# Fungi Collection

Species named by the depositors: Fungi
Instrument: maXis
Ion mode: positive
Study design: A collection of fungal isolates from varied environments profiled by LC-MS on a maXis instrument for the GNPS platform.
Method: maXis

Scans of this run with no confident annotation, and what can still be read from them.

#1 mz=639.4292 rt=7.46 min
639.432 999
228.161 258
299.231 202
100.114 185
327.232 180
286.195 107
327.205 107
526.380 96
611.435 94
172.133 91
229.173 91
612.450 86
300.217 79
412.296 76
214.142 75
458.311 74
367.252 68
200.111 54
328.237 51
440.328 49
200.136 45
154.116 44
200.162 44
Ion formula probably C33H59N4O8+. Estimated probability 0.51.
Structure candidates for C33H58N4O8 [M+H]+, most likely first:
- Sporidesmolide-I, CC(C)CC1N=C(O)C(C(C)C)N=C(O)C(C(C)C)OC(=O)C(CC(C)C)N(C)C(=O)C(C(C)C)N=C(O)C(C(C)C)OC1=O: 35%
- CC(C)CC1NC(=O)C(C(C)C)NC(=O)CC(C)COC(=O)C(CC(C)C)N(C)C(=O)C(C(C)C)NC(=O)C(C(C)C)OC1=O: 13%
- something else: 52%

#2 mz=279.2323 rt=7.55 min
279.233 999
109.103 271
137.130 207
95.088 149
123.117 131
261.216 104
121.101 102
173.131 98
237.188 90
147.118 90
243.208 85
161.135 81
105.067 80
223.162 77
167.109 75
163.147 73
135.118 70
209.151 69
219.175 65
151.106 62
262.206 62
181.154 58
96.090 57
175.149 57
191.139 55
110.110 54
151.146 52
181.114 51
Peaks explained: 147.118 C11H15+, 123.117 C9H15+, 121.101 C9H13+, 109.103 C8H13+. The ion is C18H31O2+.

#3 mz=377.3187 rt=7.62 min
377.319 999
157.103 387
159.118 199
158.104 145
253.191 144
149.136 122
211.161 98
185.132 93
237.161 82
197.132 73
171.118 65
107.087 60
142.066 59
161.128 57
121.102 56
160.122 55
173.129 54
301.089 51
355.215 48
Ion formula probably C28H41+. A better scan would help confirm this.

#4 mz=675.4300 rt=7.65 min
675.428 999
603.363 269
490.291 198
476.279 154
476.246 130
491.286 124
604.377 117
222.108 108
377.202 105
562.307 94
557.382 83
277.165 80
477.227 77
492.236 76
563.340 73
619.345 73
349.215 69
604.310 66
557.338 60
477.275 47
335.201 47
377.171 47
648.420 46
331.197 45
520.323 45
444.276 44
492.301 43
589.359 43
Ion C34H60N4NaO8+, likely [M+Na]+ of C34H60N4O8; structure open. A better scan would help confirm this. Estimated probability 0.74.
Structure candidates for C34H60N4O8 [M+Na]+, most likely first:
- CC(C)CC1NC(=O)C(C(C)C)NC(=O)C(C(C)C)OC(=O)C(CC(C)C)N(C)C(=O)C(C(C)C)NC(=O)C(CC(C)C)OC1=O: 4%
- Sporidesmolide II, CCC(C)C1N=C(O)C(C(C)C)OC(=O)C(CC(C)C)N(C)C(=O)C(C(C)C)N=C(O)C(C(C)C)OC(=O)C(CC(C)C)N=C1O: 3%
- CC(C)CC1C(=O)OC(C(C)C)C(=O)NC(C(C)C)C(=O)N(C)C(CC(C)C)C(=O)OC(C(C)C)C(=O)NC(C(C)C)C(=O)N1C (in silico): 3%
- something else: 90%

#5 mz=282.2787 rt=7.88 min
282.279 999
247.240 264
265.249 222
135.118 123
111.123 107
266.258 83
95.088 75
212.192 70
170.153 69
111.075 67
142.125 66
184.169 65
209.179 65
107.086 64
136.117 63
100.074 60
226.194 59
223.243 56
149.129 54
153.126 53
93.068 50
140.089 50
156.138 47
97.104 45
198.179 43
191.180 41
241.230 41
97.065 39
Probably FA 18:1 amide, C18H35NO, as [M+H]+.

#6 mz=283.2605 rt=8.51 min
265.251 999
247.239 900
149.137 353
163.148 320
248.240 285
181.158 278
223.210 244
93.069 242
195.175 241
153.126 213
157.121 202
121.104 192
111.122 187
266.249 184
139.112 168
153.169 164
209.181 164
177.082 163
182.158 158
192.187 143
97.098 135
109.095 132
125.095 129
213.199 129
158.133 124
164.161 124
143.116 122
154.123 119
Fragment formulas: 265.251 C18H33O+, 181.158 C12H21O+. Ion formula probably C18H35O2+. Some main peaks are unassigned, so the spectrum may be mixed.

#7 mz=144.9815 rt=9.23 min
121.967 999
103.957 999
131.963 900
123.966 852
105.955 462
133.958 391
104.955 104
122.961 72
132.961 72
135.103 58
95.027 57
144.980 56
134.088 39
Reads as inorganic or metal-containing ion. Estimated probability 0.80.

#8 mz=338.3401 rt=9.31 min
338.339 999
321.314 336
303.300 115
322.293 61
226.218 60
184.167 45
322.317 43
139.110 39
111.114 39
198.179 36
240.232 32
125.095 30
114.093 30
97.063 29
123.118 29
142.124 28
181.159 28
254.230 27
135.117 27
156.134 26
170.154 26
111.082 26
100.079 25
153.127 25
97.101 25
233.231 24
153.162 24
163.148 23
Probably FA 22:1 amide, C22H43NO, as [M+H]+. Estimated probability 0.89.

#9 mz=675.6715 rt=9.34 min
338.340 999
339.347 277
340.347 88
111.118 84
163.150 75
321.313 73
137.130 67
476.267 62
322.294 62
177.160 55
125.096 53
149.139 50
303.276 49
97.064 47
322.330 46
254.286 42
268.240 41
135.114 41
The ion is C44H87N2O2+. A better scan would help confirm this. Estimated probability 0.91.

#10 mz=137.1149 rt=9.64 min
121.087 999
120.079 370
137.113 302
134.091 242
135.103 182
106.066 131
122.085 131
Ion formula probably C9H14N+. The selected precursor is its M+1 isotope peak. Estimated probability 0.82.

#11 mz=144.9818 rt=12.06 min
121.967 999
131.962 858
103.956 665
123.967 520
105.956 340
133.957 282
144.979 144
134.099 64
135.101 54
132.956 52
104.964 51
Reads as inorganic or metal-containing ion. Estimated probability 0.80.

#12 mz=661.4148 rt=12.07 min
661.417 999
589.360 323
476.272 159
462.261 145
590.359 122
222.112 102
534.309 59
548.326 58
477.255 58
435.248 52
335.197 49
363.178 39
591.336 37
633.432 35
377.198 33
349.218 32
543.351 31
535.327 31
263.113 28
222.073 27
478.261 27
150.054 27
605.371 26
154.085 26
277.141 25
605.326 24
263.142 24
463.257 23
Ion C33H58N4NaO8+, likely [M+Na]+ of C33H58N4O8; structure open. Class: Peptidomimetics. Estimated probability 0.86.
Structure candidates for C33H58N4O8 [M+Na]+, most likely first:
- CC(C)CC1NC(=O)C(C(C)C)NC(=O)CC(C)COC(=O)C(CC(C)C)N(C)C(=O)C(C(C)C)NC(=O)C(C(C)C)OC1=O: 7%
- Sporidesmolide-I, CC(C)CC1N=C(O)C(C(C)C)N=C(O)C(C(C)C)OC(=O)C(CC(C)C)N(C)C(=O)C(C(C)C)N=C(O)C(C(C)C)OC1=O: 5%
- something else: 88%
